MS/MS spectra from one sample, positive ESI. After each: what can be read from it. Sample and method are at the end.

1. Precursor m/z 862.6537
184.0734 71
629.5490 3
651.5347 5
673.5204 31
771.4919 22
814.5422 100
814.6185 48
Tentative composition C47H93NO10P+. Eluted at 6.9 min.

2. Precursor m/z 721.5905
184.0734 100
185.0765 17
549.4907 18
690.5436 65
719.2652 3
Tentative composition C39H82N2O7P+. A better scan would help confirm this. Eluted at 6.2 min.
Assigned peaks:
  m/z 184.0734 C5H15NO4P+
  m/z 690.5436 C38H77NO7P+

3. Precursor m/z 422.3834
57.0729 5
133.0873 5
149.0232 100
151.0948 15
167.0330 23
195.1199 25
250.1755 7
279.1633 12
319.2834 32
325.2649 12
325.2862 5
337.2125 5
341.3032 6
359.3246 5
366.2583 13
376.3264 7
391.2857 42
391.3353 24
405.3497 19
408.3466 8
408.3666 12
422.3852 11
Tentative composition C23H52NO5+. A better scan would help confirm this. Eluted at 2.8 min.

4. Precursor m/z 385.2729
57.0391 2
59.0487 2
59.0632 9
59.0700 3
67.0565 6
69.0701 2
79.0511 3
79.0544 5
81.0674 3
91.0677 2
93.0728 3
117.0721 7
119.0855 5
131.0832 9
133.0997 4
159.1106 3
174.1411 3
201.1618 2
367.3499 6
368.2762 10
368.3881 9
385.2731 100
Small ions: 119.0855 C9H11+, 79.0544 C6H7+, 69.0701 C5H9+, 59.0487 C3H7O+. No formula scored well. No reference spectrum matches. Eluted at 4.5 min.

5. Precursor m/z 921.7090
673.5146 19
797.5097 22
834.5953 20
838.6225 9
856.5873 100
Tentative composition C53H98N2O8P+. Some main peaks are unassigned, so the spectrum may be mixed. Eluted at 6.7 min.

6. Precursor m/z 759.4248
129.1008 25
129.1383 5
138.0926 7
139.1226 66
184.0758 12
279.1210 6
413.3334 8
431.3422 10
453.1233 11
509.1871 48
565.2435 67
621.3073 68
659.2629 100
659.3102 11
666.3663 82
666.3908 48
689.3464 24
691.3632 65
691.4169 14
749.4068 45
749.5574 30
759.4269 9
Mass differences fit C5H8 to 691.3632. Small ions: 139.1226 C8H15N2+, 129.1383 C7H17N2+. No formula scored well. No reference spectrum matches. Eluted at 4.7 min.

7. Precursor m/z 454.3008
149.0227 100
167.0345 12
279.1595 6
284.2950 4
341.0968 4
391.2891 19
Ranked ion formulas (unconfirmed): C25H44NO4S+ 0.16. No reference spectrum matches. Eluted at 3.0 min.

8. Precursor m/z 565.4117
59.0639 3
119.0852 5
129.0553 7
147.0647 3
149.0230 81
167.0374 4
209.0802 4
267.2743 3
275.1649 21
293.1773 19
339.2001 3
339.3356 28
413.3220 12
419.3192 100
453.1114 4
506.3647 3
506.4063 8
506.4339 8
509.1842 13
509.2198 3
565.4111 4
Small ions: 129.0553 C6H9O3+, 119.0852 C9H11+. No formula scored well. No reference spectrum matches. Eluted at 4.9 min.

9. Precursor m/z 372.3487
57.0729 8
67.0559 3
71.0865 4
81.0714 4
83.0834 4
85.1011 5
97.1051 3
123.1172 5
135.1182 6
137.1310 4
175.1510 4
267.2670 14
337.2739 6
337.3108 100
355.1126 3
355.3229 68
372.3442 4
Mass differences fit NH3 to 355.3229, H2O + NH3 to 337.3108. Ranked ion formulas (unconfirmed): C22H46NO3+ 0.93. Top candidate: [M+H]+ of C22H45NO3. Under C22H46NO3+: fragments: 355.3229 C22H43O3+, 337.3108 C22H41O2+, 267.2670 C18H35O+, 123.1172 C9H15+, 85.1011 C6H13+, 71.0865 C5H11+. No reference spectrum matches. Eluted at 4.7 min.

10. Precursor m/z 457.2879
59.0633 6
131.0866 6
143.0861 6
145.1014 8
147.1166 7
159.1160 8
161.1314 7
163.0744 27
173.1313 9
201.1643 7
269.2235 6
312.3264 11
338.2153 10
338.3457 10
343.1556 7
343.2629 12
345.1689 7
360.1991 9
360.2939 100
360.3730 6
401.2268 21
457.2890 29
Small ions: 159.1160 C12H15+, 147.1166 C11H15+, 145.1014 C11H13+, 143.0861 C11H11+. No formula scored well. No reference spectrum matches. Eluted at 3.7 min.

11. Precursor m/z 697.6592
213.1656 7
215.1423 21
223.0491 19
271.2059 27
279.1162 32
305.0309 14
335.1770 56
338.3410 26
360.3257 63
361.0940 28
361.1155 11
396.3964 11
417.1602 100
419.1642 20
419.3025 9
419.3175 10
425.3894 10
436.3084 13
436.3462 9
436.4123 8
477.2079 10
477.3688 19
Tentative composition C44H86N2NaO2+. Another ion of the same compound would help confirm this. Eluted at 4.5 min.

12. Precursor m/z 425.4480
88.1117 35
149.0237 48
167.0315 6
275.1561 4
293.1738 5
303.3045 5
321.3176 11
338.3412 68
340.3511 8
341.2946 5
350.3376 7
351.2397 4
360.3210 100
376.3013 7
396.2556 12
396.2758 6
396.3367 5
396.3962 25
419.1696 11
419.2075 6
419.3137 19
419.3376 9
Tentative composition C27H57N2O+. A better scan would help confirm this. Some main peaks are unassigned, so the spectrum may be mixed. Eluted at 4.5 min.

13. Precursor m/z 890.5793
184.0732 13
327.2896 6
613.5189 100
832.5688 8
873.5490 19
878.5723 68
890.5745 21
Tentative composition C46H85NO13P+. Likely class: Glycerophospholipids. Eluted at 5.6 min.
Assigned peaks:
  m/z 184.0732 C5H15NO4P+
  m/z 327.2896 C20H39O3+
  m/z 613.5189 C40H69O4+
  m/z 832.5688 C44H83NO11P+
  m/z 873.5490 C46H82O13P+
  m/z 890.5745 precursor

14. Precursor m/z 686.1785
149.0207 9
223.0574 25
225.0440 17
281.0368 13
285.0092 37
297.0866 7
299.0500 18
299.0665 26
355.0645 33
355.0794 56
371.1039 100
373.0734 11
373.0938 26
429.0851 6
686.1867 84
Ranked ion formulas (unconfirmed): C35H34ClNNaO10+ 0.10. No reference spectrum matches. Eluted at 6.1 min.

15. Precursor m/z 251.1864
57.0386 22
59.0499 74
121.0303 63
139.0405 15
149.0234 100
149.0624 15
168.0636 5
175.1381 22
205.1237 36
Tentative composition C12H27O5+. The call may need more than this one scan. Some main peaks are unassigned, so the spectrum may be mixed. Eluted at 5.3 min.

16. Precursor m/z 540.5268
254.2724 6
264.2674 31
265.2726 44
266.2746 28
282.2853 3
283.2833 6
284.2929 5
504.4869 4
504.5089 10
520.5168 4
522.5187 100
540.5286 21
The ion is C34H68NO3+. What was isolated is the M+2 isotope of that ion. Eluted at 6.8 min.

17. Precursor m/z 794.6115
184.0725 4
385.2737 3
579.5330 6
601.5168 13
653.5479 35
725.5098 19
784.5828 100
Tentative composition C46H85NO7P+. A better scan would help confirm this. Some main peaks are unassigned, so the spectrum may be mixed. Eluted at 7.1 min.

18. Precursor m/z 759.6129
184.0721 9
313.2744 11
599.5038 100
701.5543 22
Ranked ion formulas (unconfirmed): C42H83N2O9+ 0.09. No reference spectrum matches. Eluted at 5.3 min.

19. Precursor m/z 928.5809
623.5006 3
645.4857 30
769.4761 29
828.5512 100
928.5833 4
Tentatively the lipid PC 46:12 (C54H84NO8P, [M+Na]+). Another ion of the same compound would help confirm this. Eluted at 6.0 min.

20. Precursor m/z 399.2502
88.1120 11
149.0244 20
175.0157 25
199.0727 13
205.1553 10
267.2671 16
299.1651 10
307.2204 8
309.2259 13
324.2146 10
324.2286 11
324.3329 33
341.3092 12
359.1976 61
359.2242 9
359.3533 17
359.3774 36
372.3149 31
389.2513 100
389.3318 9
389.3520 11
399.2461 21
Tentative composition C18H40O7P+. Some main peaks are unassigned, so the spectrum may be mixed. Eluted at 3.7 min.

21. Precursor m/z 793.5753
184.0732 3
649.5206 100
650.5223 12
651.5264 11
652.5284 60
Tentative composition C46H82O8P+. Another ion of the same compound would help confirm this. Eluted at 6.3 min.

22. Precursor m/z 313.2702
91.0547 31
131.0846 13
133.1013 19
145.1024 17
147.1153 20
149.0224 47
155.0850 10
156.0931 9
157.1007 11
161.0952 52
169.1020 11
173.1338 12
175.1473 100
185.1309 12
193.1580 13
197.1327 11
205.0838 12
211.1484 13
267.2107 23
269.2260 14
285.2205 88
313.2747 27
Small ions: 91.0547 C7H7+. Often a marker: 91.0547 (benzyl or tropylium); isomers are possible. No formula scored well. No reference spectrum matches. Eluted at 2.6 min.

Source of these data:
Source: Mus musculus
Sample: method: QTOF positive mode; sex: female; material: retinal tissue; time: 1 year old
Dataset: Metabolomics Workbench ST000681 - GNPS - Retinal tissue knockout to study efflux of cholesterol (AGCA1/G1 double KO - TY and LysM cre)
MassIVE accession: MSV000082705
